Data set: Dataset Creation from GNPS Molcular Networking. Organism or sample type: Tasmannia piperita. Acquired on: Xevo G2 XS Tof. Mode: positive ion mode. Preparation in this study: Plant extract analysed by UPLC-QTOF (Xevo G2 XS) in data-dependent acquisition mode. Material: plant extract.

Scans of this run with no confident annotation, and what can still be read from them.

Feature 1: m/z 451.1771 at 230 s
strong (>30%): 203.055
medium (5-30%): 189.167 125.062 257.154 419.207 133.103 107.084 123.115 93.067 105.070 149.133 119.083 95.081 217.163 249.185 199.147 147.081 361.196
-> No annotation.

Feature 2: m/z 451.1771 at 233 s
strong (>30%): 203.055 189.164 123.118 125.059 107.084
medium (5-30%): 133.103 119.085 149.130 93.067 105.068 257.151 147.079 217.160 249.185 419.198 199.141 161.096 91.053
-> No confident match or formula.

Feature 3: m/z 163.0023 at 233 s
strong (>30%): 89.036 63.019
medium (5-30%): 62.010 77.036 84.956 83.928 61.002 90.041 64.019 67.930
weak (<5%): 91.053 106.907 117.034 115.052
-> Mass differences fit C6H6 to 84.956.

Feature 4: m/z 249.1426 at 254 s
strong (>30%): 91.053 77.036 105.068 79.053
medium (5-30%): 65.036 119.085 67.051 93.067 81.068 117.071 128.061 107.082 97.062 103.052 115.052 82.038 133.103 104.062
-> Unknown.

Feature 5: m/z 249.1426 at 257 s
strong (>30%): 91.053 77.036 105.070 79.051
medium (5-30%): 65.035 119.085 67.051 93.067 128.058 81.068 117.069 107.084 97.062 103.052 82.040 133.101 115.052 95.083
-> Formula candidates: C10H21N2O5+ (71% of fragment height).

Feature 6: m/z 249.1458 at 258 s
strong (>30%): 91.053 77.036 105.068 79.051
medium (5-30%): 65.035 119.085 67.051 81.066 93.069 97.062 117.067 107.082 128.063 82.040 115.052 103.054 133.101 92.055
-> Unassigned.

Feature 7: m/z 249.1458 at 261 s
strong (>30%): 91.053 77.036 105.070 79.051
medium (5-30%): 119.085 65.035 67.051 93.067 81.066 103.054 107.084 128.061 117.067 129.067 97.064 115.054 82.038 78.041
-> Not annotated.

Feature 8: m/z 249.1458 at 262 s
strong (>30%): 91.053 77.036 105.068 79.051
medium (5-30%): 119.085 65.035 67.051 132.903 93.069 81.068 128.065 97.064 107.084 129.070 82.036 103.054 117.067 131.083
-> No confident match or formula.

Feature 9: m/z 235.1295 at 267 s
strong (>30%): 91.053 77.036 105.068 79.051
medium (5-30%): 119.085 [C9H11+] 81.066 67.051 93.069 [C7H9+] 65.036 117.069 [C9H9+] 103.052 83.046 [C3H8NaO+] 95.085 [C7H11+] 128.061 115.054 [C9H7+] 131.086 [C10H11+] 107.084 92.057
-> Likely formula C12H20O3 ([M+Na]+, ion C12H20NaO3+). Confidence 0.74.

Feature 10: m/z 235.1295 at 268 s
strong (>30%): 91.053 105.068 77.036 79.053
medium (5-30%): 119.085 [C9H11+] 117.069 [C9H9+] 93.067 81.068 103.052 115.052 65.035 83.046 [C3H8NaO+] 128.061 67.051 95.083 107.084 92.057 129.072
-> Likely formula C12H20O3 ([M+Na]+, ion C12H20NaO3+). Confidence 0.75.

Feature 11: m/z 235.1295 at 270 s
strong (>30%): 91.051 105.068 77.036 79.053
medium (5-30%): 119.085 [C9H11+] 81.066 93.071 [C7H9+] 83.046 [C3H8NaO+] 65.036 103.052 117.071 [C9H9+] 128.063 67.051 107.082 141.067 115.052 95.085 [C7H11+] 129.070 [C10H9+]
-> Likely formula C12H20O3 ([M+Na]+, ion C12H20NaO3+). Confidence 0.74.

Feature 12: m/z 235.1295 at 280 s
strong (>30%): 91.053 77.036 79.053 105.068
medium (5-30%): 132.903 93.067 81.070 [C6H9+] 107.084 69.066 67.050 119.085 [C9H11+] 65.036 103.054 [C8H7+] 120.952 92.057 95.083 138.956 104.957
-> Likely formula C12H20O3 ([M+Na]+, ion C12H20NaO3+). Confidence 0.73.

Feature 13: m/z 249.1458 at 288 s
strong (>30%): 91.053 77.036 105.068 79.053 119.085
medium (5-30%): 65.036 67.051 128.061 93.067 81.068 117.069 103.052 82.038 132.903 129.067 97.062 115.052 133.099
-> Not annotated.

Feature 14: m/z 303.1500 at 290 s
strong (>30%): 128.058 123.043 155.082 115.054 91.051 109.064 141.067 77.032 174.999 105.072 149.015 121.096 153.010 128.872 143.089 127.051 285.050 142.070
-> No confident match or formula.

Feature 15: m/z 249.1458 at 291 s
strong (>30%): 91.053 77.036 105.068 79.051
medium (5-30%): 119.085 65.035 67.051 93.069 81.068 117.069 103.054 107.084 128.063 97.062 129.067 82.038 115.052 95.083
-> No annotation.

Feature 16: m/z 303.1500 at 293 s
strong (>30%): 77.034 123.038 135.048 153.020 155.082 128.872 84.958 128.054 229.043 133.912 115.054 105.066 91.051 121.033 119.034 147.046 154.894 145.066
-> No annotation.

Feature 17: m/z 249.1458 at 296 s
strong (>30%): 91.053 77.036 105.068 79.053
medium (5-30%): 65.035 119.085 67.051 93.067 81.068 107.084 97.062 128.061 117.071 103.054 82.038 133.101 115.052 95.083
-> Unassigned.

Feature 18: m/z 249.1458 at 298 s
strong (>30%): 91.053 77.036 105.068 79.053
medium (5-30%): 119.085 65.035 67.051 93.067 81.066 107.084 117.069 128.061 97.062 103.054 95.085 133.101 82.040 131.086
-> Not annotated.

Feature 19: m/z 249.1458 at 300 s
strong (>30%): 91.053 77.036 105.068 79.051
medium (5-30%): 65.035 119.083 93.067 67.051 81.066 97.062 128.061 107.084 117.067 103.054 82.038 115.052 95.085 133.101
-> No confident match or formula.

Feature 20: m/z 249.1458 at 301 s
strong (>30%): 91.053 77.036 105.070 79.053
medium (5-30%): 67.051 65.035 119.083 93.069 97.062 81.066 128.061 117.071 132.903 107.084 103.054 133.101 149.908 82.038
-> No confident match or formula.

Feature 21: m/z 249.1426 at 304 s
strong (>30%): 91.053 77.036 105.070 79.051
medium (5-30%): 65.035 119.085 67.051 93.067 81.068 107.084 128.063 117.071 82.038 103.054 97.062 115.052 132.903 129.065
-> Formula candidates: C10H21N2O5+ (77% of fragment height).

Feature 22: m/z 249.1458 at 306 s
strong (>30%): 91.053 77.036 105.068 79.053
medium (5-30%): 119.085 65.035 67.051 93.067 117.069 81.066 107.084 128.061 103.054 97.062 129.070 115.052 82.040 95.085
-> No confident match or formula.

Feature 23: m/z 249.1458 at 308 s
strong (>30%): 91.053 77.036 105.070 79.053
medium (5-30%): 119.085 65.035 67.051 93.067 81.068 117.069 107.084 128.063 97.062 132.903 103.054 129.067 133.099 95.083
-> No confident match or formula.

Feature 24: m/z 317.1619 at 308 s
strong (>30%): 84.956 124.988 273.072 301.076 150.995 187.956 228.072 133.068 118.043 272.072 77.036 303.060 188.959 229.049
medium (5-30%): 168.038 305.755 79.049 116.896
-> No confident match or formula.

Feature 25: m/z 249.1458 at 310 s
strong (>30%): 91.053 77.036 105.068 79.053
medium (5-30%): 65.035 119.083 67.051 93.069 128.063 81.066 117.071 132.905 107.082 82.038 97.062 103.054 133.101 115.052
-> Not annotated.
